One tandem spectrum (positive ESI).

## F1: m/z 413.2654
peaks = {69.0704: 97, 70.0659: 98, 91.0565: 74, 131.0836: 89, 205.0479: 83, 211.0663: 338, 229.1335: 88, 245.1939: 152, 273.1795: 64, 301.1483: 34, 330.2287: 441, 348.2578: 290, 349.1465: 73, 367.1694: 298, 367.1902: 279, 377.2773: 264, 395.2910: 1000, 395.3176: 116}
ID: Fragments with one fitting formula: 70.0659 C4H8N+, 69.0704 C5H9+. No formula scored well. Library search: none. Retention 20.9 min.

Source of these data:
Source given for the study: vinegar
MS platform: Agilent 5977B,  TripleTOF5600
Sample: material: commercial vinegar
Title: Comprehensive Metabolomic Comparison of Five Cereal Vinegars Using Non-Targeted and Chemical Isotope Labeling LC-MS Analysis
Tags: GC-MS, LC-MS
